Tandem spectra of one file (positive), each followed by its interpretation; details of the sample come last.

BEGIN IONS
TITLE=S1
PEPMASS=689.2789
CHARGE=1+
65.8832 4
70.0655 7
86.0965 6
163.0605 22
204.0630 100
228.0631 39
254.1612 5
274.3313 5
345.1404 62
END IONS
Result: Possibly a dimer of the ion at 345.1404. Low-mass fragments fit 86.0965 C5H12N+, 70.0655 C4H8N+. Eluted at 2.9 min.

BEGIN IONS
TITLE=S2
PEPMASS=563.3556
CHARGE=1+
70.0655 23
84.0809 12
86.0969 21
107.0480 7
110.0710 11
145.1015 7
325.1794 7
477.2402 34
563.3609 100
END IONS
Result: Low-mass fragments fit 145.1015 C11H13+, 110.0710 C5H8N3+, 86.0969 C5H12N+, 84.0809 C5H10N+, 70.0655 C4H8N+. Often a marker: 110.0710 (histidine immonium), 86.0969 (leucine or isoleucine immonium), 84.0809 (lysine or pipecolate immonium); isomers are possible. Eluted at 3.7 min.

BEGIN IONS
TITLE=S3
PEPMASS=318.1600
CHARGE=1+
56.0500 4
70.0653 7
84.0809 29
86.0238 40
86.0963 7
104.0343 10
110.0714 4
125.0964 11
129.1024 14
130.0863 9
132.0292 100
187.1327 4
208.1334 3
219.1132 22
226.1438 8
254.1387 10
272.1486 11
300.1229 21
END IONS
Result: Low-mass fragments fit 129.1024 C6H13N2O+, 125.0964 C8H13O+, 104.0343 C3H6NO3+, 86.0963 C5H12N+, 86.0238 C3H4NO2+, 84.0809 C5H10N+, 70.0653 C4H8N+. Often a marker: 84.0809 (lysine or pipecolate immonium); isomers are possible. Eluted at 2.2 min.

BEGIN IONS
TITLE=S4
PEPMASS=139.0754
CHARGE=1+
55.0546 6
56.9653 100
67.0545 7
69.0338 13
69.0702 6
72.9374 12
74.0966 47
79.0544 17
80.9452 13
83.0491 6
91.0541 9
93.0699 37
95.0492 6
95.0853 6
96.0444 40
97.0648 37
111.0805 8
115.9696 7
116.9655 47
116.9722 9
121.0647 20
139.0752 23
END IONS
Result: The ion is C8H11O2+. A better scan would help confirm this. Much of the strong signal is not assigned to this ion. Eluted at 2.7 min.

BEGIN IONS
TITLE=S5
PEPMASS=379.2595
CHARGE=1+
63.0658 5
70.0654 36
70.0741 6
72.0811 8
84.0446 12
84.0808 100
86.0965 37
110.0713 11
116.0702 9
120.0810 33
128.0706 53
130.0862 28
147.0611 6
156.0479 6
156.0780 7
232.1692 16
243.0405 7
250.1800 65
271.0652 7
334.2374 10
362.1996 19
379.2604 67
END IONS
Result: Low-mass fragments fit 130.0862 C6H12NO2+, 128.0706 C6H10NO2+, 120.0810 C8H10N+, 116.0702 C5H10NO2+, 110.0713 C5H8N3+, 86.0965 C5H12N+, 84.0808 C5H10N+, 84.0446 C4H6NO+, 72.0811 C4H10N+, 70.0654 C4H8N+. Often a marker: 120.0810 (phenylalanine immonium), 86.0965 (leucine or isoleucine immonium), 84.0808 (lysine or pipecolate immonium); isomers are possible. Candidate ion formulas, none certain: C21H35N2O4+, score 0.37. Eluted at 2.6 min.

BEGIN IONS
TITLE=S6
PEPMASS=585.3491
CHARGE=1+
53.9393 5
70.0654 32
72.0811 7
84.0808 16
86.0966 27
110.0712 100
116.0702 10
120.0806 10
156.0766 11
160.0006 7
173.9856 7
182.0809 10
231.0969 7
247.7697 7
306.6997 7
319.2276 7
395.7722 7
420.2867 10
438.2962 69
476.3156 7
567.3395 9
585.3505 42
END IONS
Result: Low-mass fragments fit 156.0766 C6H10N3O2+, 120.0806 C8H10N+, 116.0702 C5H10NO2+, 110.0712 C5H8N3+, 86.0966 C5H12N+, 84.0808 C5H10N+, 72.0811 C4H10N+, 70.0654 C4H8N+. Often a marker: 110.0712 (histidine immonium), 86.0966 (leucine or isoleucine immonium), 84.0808 (lysine or pipecolate immonium); isomers are possible. Candidate ion formulas, none certain: C28H49N4O9+, score 0.41. Eluted at 3.6 min.

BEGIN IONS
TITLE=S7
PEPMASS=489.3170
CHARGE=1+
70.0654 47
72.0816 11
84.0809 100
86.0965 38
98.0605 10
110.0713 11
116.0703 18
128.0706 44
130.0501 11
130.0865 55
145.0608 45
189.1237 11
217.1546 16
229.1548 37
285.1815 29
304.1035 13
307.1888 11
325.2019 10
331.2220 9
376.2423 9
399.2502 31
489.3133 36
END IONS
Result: Best ion formula, uncertain: C24H45N2O8+. Estimated probability 0.53. Eluted at 2.9 min.
Peaks: 70.0654 = C4H8N+ | 72.0816 = C4H10N+ | 84.0809 = C5H10N+ | 86.0965 = C5H12N+ | 98.0605 = C5H8NO+ | 116.0703 = C5H10NO2+ | 128.0706 = C6H10NO2+ | 130.0501 = C5H8NO3+ | 130.0865 = C6H12NO2+ | 145.0608 = C5H9N2O3+ | 189.1237 = C8H17N2O3+ | 217.1546 = C10H21N2O3+ | 229.1548 = C11H21N2O3+ | 285.1815 = C14H25N2O4+ | 304.1035 = C12H18NO8+ (C12H27N lost) | 325.2019 = C18H29O5+ (C6H16N2O3 lost) | 331.2220 = C16H31N2O5+ (C8H14O3 lost) | 399.2502 = C20H35N2O6+ (C4H10O2 lost) | 489.3133 = C24H45N2O8+ precursor

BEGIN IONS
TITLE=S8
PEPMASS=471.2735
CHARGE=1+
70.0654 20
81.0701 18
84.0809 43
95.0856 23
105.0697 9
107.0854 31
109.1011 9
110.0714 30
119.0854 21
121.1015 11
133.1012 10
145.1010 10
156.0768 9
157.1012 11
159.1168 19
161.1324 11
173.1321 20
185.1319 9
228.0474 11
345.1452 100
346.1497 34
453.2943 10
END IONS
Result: Low-mass fragments fit 173.1321 C13H17+, 161.1324 C12H17+, 159.1168 C12H15+, 157.1012 C12H13+, 156.0768 C6H10N3O2+, 145.1010 C11H13+, 133.1012 C10H13+, 121.1015 C9H13+, 119.0854 C9H11+, 110.0714 C5H8N3+, 109.1011 C8H13+, 107.0854 C8H11+, 105.0697 C8H9+, 95.0856 C7H11+, 84.0809 C5H10N+, 81.0701 C6H9+, 70.0654 C4H8N+. Often a marker: 110.0714 (histidine immonium), 84.0809 (lysine or pipecolate immonium), 70.0654 (proline immonium); isomers are possible. Eluted at 4.0 min.

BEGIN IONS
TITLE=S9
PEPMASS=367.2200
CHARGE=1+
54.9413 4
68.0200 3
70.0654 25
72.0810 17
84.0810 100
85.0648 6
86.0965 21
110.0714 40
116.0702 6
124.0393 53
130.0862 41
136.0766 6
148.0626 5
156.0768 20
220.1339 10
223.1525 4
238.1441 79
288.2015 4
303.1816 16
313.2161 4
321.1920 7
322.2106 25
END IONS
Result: Low-mass fragments fit 156.0768 C6H10N3O2+, 130.0862 C6H12NO2+, 124.0393 C6H6NO2+, 116.0702 C5H10NO2+, 110.0714 C5H8N3+, 86.0965 C5H12N+, 85.0648 C5H9O+, 84.0810 C5H10N+, 72.0810 C4H10N+, 70.0654 C4H8N+. Often a marker: 110.0714 (histidine immonium), 86.0965 (leucine or isoleucine immonium), 84.0810 (lysine or pipecolate immonium); isomers are possible. Eluted at 2.5 min.

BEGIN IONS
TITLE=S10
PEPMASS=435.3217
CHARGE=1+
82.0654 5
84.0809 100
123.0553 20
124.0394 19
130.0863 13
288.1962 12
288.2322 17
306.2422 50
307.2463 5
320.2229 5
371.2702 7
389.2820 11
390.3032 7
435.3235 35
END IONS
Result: Best ion formula, uncertain: C25H43N2O4+. Estimated probability 0.70. Eluted at 3.8 min.
Peaks: 82.0654 = C5H8N+ | 84.0809 = C5H10N+ | 123.0553 = C6H7N2O+ | 124.0394 = C6H6NO2+ | 130.0863 = C6H12NO2+ | 288.1962 = C18H26NO2+ (C7H17NO2 lost) | 288.2322 = C19H30NO+ (C6H13NO3 lost) | 306.2422 = C19H32NO2+ (C6H11NO2 lost) | 320.2229 = C19H30NO3+ (C6H13NO lost) | 371.2702 = C23H35N2O2+ (C2H8O2 lost) | 435.3235 = C25H43N2O4+ precursor

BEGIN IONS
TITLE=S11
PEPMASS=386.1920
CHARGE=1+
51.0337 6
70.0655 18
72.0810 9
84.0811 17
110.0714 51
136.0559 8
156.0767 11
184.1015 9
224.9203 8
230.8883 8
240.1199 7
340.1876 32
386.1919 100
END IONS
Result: Mass differences fit CH2O2 to 340.1876. Candidate ion formulas, none certain: C17H28N3O7+, score 0.85; C18H32N3O2S2+, score 0.14. The first would be C17H27N3O7 as [M+H]+. Under C17H28N3O7+: main product ions: 340.1876 C16H26N3O5+, 240.1199 C7H18N3O6+, 156.0767 C6H10N3O2+, 110.0714 C5H8N3+, 84.0811 C5H10N+, 72.0810 C4H10N+, 70.0655 C4H8N+. Eluted at 0.7 min.

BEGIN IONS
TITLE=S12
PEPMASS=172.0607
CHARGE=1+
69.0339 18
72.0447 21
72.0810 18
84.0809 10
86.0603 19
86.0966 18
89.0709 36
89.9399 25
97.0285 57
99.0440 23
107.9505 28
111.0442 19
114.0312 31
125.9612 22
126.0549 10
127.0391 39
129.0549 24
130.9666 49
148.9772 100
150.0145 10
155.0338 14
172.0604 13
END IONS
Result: Best ion formula, uncertain: C7H10NO4+. Estimated probability 0.55. Eluted at 2.2 min.
Peaks: 69.0339 = C4H5O+ (C3H5NO3 lost) | 72.0447 = C3H6NO+ (C4H4O3 lost) | 72.0810 = C4H10N+ (C3O4 lost) | 84.0809 = C5H10N+ (C2O4 lost) | 86.0603 = C4H8NO+ (C3H2O3 lost) | 97.0285 = C5H5O2+ (C2H5NO2 lost) | 99.0440 = C5H7O2+ (C2H3NO2 lost) | 111.0442 = C6H7O2+ (CH3NO2 lost) | 126.0549 = C6H8NO2+ (CH2O2 lost) | 127.0391 = C6H7O3+ (CH3NO lost) | 129.0549 = C6H9O3+ (HNCO lost) | 155.0338 = C7H7O4+ (NH3 lost) | 172.0604 = C7H10NO4+ precursor

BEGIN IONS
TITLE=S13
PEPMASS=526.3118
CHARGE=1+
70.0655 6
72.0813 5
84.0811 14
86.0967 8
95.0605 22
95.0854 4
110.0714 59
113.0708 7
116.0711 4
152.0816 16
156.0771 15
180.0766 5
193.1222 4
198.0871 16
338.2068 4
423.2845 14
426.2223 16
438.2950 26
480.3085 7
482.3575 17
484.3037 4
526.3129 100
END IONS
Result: C26H44N3O8+; most likely C26H43N3O8 as [M+H]+. No structure assigned. Estimated probability 0.88. Eluted at 3.7 min.
Peaks: 70.0655 = C4H8N+ | 72.0813 = C4H10N+ | 84.0811 = C5H10N+ | 86.0967 = C5H12N+ | 95.0605 = C5H7N2+ | 95.0854 = C7H11+ | 110.0714 = C5H8N3+ | 113.0708 = C5H9N2O+ | 116.0711 = C5H10NO2+ | 152.0816 = C7H10N3O+ | 156.0771 = C6H10N3O2+ | 180.0766 = C8H10N3O2+ | 193.1222 = C12H17O2+ | 198.0871 = C8H12N3O3+ | 338.2068 = C17H28N3O4+ (C9H16O4 lost) | 423.2845 = C23H39N2O5+ (C3H5NO3 lost) | 426.2223 = C20H32N3O7+ (C6H12O lost) | 438.2950 = C23H40N3O5+ (C3H4O3 lost) | 480.3085 = C25H42N3O6+ (CH2O2 lost) | 526.3129 = C26H44N3O8+ precursor

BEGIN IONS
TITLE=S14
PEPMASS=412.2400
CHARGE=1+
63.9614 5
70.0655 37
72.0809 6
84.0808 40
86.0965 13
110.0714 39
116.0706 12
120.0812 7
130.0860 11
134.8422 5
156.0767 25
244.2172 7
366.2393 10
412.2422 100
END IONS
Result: Low-mass fragments fit 156.0767 C6H10N3O2+, 120.0812 C8H10N+, 116.0706 C5H10NO2+, 110.0714 C5H8N3+, 86.0965 C5H12N+, 84.0808 C5H10N+, 72.0809 C4H10N+, 70.0655 C4H8N+. Often a marker: 120.0812 (phenylalanine immonium), 110.0714 (histidine immonium), 86.0965 (leucine or isoleucine immonium); isomers are possible. Eluted at 2.5 min.

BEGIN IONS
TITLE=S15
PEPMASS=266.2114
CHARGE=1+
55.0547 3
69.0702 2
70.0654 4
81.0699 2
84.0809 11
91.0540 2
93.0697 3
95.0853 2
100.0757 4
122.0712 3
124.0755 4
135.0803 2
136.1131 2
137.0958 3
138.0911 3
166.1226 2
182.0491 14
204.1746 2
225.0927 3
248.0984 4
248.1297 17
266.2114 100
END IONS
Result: Best ion formula, uncertain: C16H28NO2+. The call may need more than this one scan. Estimated probability 0.75. Eluted at 2.9 min.
Peaks: 55.0547 = C4H7+ | 69.0702 = C5H9+ (C11H19NO2 lost) | 81.0699 = C6H9+ (C10H19NO2 lost) | 91.0540 = C7H7+ (C9H21NO2 lost) | 93.0697 = C7H9+ (C9H19NO2 lost) | 95.0853 = C7H11+ (C9H17NO2 lost) | 135.0803 = C9H11O+ (C7H17NO lost) | 137.0958 = C9H13O+ (C7H15NO lost) | 166.1226 = C10H16NO+ (C6H12O lost) | 204.1746 = C14H22N+ (C2H6O2 lost) | 266.2114 = C16H28NO2+ precursor

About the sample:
Organism or sample type: Mus musculus
MS platform: Q Exactive
Method: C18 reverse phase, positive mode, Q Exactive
Strain: C57BL/6N
Material: stool
Extract: methanol-water (1:1)
Treatment: MV
Sleep: sleep deprivation
Time: necropsy
Latitude and longitude as deposited: 42.06 N, 87.67 W
Data set: ONR Primary - Stool
Keywords: sleep, GNPS, ONR, Stool, Metabolomics
